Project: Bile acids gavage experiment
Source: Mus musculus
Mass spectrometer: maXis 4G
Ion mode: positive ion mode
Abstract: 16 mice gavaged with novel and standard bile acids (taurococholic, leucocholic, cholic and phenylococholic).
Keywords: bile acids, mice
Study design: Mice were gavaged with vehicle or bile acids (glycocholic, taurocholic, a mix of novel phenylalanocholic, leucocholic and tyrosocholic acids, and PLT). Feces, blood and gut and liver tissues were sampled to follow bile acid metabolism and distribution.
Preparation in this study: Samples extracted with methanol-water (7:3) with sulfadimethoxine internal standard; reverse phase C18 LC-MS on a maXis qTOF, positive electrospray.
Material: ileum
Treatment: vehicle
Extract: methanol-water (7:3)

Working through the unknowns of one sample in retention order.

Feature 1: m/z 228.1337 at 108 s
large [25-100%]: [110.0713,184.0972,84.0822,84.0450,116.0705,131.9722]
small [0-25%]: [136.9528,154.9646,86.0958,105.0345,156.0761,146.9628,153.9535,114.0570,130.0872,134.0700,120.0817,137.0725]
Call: Neutral losses: C3H9NO2 to 137.0725. Low-mass fragments fit 156.0761 C6H10N3O2+, 130.0872 C6H12NO2+, 120.0817 C8H10N+, 116.0705 C5H10NO2+, 86.0958 C5H12N+, 84.0450 C4H6NO+. Commonly read as 86.0958 (leucine or isoleucine immonium), 84.0450 (glutamate or glutamine fragment), though other structures fit.

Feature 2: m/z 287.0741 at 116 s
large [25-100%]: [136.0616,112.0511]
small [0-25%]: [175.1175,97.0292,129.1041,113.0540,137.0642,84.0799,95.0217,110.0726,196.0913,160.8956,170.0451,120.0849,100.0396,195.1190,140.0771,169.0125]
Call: Low-mass fragments fit 100.0396 C4H6NO2+, 97.0292 C5H5O2+, 84.0799 C5H10N+.

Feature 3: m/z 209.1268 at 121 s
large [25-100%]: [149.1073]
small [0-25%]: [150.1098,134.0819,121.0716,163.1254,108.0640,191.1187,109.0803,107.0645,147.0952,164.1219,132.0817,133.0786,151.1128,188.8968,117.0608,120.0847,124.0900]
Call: Best ion formula, uncertain: C11H17N2O2+. The call may need more than this one scan. Estimated probability 0.80.
Peak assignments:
- 149.1073 = C9H13N2+
- 191.1187 = C11H15N2O+

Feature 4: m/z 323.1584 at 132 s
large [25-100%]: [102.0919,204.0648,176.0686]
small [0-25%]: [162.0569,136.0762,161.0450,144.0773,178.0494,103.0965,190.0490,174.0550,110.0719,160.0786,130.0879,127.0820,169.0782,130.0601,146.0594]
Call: Best ion formula, uncertain: C16H23N2O5+. A better scan would help confirm this. Estimated probability 0.72.
Peak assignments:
- 102.0919 = C5H12NO+
- 136.0762 = C8H10NO+
- 146.0594 = C9H8NO+
- 161.0450 = C6H9O5+
- 174.0550 = C10H8NO2+
- 178.0494 = C9H8NO3+
- 190.0490 = C10H8NO3+
- 204.0648 = C11H10NO3+

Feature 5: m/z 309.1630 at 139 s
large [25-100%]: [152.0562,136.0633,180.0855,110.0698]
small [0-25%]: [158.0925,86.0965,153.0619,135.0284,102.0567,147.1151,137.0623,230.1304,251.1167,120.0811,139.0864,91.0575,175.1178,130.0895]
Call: Best ion formula, uncertain: C12H25N2O7+. The call may need more than this one scan. Estimated probability 0.73.
Candidates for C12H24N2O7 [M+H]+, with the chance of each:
- fructosyl-lysine, NC(CCCCNCC(=O)C(O)C(O)C(O)CO)C(=O)O, p=0.41
- none of these, p=0.59
Peak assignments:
- 86.0965 = C5H12N+
- 120.0811 = C8H10N+
- 135.0284 = C4H7O5+
- 136.0633 = C7H8N2O+•
- 139.0864 = C7H11N2O+
- 152.0562 = C4H10NO5+
- 180.0855 = C6H14NO5+

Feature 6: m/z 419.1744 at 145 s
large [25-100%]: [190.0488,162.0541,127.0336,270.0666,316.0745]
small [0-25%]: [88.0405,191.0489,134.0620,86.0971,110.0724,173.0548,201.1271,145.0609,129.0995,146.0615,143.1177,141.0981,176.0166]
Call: Low-mass fragments fit 173.0548 C6H9N2O4+, 86.0971 C5H12N+. Commonly read as 86.0971 (leucine or isoleucine immonium), though other structures fit.

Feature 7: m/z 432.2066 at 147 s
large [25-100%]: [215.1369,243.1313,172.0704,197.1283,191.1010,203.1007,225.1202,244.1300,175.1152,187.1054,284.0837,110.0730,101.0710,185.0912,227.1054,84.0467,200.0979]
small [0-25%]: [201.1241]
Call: Low-mass fragments fit 101.0710 C4H9N2O+.

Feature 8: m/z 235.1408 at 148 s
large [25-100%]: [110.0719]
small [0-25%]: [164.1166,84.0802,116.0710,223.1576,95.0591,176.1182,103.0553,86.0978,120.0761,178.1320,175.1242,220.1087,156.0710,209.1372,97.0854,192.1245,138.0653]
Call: Low-mass fragments fit 116.0710 C5H10NO2+, 84.0802 C5H10N+.

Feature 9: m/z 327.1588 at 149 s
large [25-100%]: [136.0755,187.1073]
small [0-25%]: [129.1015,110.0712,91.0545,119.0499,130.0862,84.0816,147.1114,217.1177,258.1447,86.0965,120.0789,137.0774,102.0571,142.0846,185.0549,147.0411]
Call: Low-mass fragments fit 91.0545 C7H7+, 86.0965 C5H12N+, 84.0816 C5H10N+. Commonly read as 91.0545 (benzyl or tropylium), though other structures fit.

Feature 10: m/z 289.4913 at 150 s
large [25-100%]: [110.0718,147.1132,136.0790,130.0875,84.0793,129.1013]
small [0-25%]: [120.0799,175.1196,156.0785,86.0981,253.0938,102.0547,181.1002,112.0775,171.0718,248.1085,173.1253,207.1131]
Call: No annotation.

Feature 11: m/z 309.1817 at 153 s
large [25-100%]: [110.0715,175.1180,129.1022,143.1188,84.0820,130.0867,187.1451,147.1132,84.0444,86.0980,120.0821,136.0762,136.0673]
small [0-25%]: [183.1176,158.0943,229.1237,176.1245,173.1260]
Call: Low-mass fragments fit 143.1188 C7H15N2O+, 136.0762 C8H10NO+, 130.0867 C6H12NO2+, 84.0444 C4H6NO+. Commonly read as 136.0762 (tyrosine immonium), 84.0444 (glutamate or glutamine fragment), though other structures fit.

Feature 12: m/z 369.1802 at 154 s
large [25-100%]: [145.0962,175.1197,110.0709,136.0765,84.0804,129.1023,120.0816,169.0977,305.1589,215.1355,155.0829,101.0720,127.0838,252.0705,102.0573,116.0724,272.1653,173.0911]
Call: Low-mass fragments fit 145.0962 C6H13N2O2+, 136.0765 C8H10NO+, 120.0816 C8H10N+, 110.0709 C5H8N3+, 84.0804 C5H10N+. Commonly read as 136.0765 (tyrosine immonium), 120.0816 (phenylalanine immonium), 110.0709 (histidine immonium), though other structures fit.

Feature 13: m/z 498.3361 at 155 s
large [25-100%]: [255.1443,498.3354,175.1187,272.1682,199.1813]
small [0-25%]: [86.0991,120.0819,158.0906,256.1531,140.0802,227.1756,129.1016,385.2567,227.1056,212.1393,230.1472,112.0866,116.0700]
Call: Low-mass fragments fit 116.0700 C5H10NO2+, 112.0866 C5H10N3+.

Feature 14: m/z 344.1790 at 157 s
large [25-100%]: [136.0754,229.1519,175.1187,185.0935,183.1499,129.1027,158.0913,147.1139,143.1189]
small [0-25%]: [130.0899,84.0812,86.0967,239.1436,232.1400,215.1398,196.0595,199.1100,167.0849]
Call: The ion is C15H26N3O6+. A better scan would help confirm this.

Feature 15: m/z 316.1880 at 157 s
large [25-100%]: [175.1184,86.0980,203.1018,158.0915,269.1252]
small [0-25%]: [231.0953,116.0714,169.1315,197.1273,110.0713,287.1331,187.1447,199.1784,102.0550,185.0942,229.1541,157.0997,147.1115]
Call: Low-mass fragments fit 116.0714 C5H10NO2+, 102.0550 C4H8NO2+.

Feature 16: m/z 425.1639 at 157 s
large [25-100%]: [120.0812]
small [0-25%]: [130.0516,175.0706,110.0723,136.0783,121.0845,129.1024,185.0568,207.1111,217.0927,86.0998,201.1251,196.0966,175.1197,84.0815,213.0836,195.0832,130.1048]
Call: Low-mass fragments fit 129.1024 C6H13N2O+, 120.0812 C8H10N+, 84.0815 C5H10N+. Commonly read as 120.0812 (phenylalanine immonium), though other structures fit.

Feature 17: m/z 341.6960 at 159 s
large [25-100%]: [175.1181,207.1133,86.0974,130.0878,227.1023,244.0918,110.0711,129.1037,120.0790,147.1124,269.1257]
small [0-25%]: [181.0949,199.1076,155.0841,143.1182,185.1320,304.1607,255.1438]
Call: Low-mass fragments fit 110.0711 C5H8N3+, 86.0974 C5H12N+. Commonly read as 110.0711 (histidine immonium), 86.0974 (leucine or isoleucine immonium), though other structures fit.

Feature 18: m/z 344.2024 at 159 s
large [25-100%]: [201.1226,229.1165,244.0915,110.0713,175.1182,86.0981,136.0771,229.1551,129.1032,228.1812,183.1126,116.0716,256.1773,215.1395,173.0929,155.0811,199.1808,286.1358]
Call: Low-mass fragments fit 129.1032 C6H13N2O+, 116.0716 C5H10NO2+.

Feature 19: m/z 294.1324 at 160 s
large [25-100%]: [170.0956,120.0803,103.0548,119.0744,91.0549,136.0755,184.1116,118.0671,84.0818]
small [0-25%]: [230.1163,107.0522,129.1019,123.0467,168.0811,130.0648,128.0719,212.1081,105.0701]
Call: Ion C15H20NO5+, likely [M+H]+ of C15H19NO5; structure open. Likely class: Carboxylic acids and derivatives. A better scan would help confirm this. Estimated probability 0.92.
Candidates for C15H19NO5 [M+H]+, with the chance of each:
- CC(=O)C(CCC(=O)O)NC(Cc1ccccc1)C(=O)O (in silico), p=0.15
- none of these, p=0.85
Peak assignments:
- 91.0549 = C7H7+
- 103.0548 = C8H7+
- 105.0701 = C8H9+
- 120.0803 = C8H10N+
- 130.0648 = C9H8N+
- 136.0755 = C8H10NO+
- 168.0811 = C12H10N+
- 170.0956 = C12H12N+
- 184.1116 = C13H14N+
- 212.1081 = C14H14NO+
- 230.1163 = C14H16NO2+

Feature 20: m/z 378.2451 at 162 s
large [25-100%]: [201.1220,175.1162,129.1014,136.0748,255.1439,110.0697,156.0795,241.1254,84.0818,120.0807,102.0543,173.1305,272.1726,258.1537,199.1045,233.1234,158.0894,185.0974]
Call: Low-mass fragments fit 120.0807 C8H10N+, 102.0543 C4H8NO2+. Commonly read as 120.0807 (phenylalanine immonium), though other structures fit.

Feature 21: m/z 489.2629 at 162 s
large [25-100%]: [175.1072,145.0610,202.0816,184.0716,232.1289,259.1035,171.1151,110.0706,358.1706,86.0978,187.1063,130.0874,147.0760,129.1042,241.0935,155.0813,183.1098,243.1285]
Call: Low-mass fragments fit 147.0760 C5H11N2O3+, 110.0706 C5H8N3+. Commonly read as 110.0706 (histidine immonium), though other structures fit.

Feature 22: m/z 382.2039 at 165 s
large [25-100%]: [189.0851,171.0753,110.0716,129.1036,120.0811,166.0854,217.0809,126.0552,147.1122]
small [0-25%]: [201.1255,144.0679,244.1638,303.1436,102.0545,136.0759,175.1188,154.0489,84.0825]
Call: Low-mass fragments fit 147.1122 C6H15N2O2+, 136.0759 C8H10NO+, 126.0552 C6H8NO2+, 120.0811 C8H10N+, 102.0545 C4H8NO2+. Commonly read as 136.0759 (tyrosine immonium), 120.0811 (phenylalanine immonium), though other structures fit.

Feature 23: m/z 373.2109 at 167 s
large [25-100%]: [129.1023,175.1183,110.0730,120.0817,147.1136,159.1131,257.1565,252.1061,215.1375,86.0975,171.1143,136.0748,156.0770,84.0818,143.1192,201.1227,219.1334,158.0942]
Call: Low-mass fragments fit 120.0817 C8H10N+, 84.0818 C5H10N+. Commonly read as 120.0817 (phenylalanine immonium), 84.0818 (lysine or pipecolate immonium), though other structures fit.

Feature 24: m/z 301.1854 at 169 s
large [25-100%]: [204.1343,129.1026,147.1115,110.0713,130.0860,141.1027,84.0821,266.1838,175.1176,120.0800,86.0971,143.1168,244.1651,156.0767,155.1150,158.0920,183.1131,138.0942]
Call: Low-mass fragments fit 158.0920 C6H12N3O2+, 129.1026 C6H13N2O+, 120.0800 C8H10N+, 86.0971 C5H12N+. Commonly read as 120.0800 (phenylalanine immonium), 86.0971 (leucine or isoleucine immonium), though other structures fit.

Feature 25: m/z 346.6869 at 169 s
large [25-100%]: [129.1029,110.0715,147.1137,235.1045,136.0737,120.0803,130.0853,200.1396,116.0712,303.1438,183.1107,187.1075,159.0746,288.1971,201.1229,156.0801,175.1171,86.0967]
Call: Low-mass fragments fit 129.1029 C6H13N2O+, 120.0803 C8H10N+, 116.0712 C5H10NO2+, 86.0967 C5H12N+. Commonly read as 120.0803 (phenylalanine immonium), 86.0967 (leucine or isoleucine immonium), though other structures fit.
